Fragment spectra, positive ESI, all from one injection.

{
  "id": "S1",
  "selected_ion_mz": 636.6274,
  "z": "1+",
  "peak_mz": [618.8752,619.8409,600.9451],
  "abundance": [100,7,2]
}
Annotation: Best ion formula, uncertain: C41H82NO3+. Retention time: 65.2 min.

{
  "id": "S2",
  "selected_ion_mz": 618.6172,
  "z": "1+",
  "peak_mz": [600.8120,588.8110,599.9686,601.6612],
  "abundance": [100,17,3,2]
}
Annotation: The ion is C41H80NO2+. This scan alone may not settle the call. Some main peaks are unassigned, so the spectrum may be mixed. Retention time: 65.1 min.

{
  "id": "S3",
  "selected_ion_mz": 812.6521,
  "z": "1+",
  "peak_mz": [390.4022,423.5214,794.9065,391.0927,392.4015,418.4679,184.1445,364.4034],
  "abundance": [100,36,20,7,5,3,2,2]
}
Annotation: The ion is C47H91NO7P+. This scan alone may not settle the call. Some main peaks are unassigned, so the spectrum may be mixed. Retention time: 65.4 min.

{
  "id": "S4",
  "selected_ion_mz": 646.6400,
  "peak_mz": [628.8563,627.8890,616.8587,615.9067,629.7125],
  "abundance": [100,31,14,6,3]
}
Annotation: Best ion formula, uncertain: C43H82NO2+. The selected precursor is its M+2 isotope peak. Retention time: 65.2 min.

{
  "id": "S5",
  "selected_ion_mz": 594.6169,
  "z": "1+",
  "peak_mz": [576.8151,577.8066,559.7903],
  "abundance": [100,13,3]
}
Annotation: The ion is C39H80NO2+. This scan alone may not settle the call. Retention time: 65.2 min.

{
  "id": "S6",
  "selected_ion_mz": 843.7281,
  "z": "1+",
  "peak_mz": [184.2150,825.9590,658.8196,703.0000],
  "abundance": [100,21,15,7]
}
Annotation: Best ion formula, uncertain: C49H100N2O6P+. This scan alone may not settle the call. Some main peaks are unassigned, so the spectrum may be mixed. Retention time: 65.1 min.

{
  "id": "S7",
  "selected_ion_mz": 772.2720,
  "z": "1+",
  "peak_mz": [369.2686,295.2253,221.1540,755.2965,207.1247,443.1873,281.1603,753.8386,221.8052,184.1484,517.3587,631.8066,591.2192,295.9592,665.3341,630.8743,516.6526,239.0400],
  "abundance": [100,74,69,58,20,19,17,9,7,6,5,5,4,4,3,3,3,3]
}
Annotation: Reads as siloxane background ion. This scan alone may not settle the call. Retention time: 65.6 min.

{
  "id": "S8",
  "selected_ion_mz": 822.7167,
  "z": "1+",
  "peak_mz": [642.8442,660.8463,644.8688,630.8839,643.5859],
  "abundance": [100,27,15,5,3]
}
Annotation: The ion is C50H96NO7+. This scan alone may not settle the call. Some main peaks are unassigned, so the spectrum may be mixed. Retention time: 65.7 min.

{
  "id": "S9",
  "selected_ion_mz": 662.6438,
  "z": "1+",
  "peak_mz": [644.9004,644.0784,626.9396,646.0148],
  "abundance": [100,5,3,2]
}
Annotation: The ion is C43H84NO3+. This scan alone may not settle the call. Some main peaks are unassigned, so the spectrum may be mixed. Retention time: 65.1 min.

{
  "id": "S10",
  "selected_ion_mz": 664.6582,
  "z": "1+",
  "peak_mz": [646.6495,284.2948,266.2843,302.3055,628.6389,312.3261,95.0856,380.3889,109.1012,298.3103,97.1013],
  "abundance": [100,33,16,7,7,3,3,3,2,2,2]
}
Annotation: Tentatively the lipid Cer 43:1;O2 (C43H85NO3, [M+H]+). Retention time: 65.7 min.
Peak formulas, by exact mass: m/z 266.2843 C18H36N+; m/z 284.2948 C18H38NO+; m/z 302.3055 C18H40NO2+; m/z 628.6389 C43H82NO+ loss of 2 H2O; m/z 646.6495 C43H84NO2+ loss of H2O

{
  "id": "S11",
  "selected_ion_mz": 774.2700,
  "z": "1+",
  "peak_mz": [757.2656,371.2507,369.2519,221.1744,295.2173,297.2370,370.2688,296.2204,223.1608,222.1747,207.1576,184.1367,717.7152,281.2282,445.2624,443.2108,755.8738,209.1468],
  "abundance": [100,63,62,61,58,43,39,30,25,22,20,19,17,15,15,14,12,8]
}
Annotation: Reads as siloxane background ion. This scan alone may not settle the call. Retention time: 65.6 min.

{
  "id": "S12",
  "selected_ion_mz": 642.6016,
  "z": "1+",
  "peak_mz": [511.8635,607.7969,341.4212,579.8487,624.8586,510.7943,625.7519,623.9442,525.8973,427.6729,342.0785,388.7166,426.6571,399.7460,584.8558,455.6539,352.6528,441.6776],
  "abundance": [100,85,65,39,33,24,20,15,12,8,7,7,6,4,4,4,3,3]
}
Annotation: Best ion formula, uncertain: C39H80NO5+. Some main peaks are unassigned, so the spectrum may be mixed. Retention time: 65.6 min.

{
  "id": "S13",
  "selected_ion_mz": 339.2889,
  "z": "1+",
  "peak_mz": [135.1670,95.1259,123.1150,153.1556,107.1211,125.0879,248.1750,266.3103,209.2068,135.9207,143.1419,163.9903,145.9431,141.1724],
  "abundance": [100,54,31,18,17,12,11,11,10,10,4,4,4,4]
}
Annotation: The ion is C21H39O3+. This scan alone may not settle the call. Some main peaks are unassigned, so the spectrum may be mixed. Retention time: 65.7 min.

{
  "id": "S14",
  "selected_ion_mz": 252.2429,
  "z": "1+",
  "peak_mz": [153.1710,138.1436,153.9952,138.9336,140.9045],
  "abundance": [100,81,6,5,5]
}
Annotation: The ion is C15H30N3+. This scan alone may not settle the call. Some main peaks are unassigned, so the spectrum may be mixed. Retention time: 65.6 min.

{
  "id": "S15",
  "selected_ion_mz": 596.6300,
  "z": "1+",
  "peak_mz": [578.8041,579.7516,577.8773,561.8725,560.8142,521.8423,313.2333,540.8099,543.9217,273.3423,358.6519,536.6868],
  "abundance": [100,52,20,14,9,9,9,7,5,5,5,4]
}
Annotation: Reads as inorganic or metal-containing ion. This scan alone may not settle the call. Retention time: 65.4 min.

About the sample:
Organism or sample type: Homo sapiens
Instrument: LTQ Orbitrap Velos
Sample metadata: time: 48 h; method: lipidomics LC-MS/MS positive mode, HSS T3 column, LTQ Orbitrap Velos; material: primary human airway epithelial cells; treatment: mock infection
Dataset: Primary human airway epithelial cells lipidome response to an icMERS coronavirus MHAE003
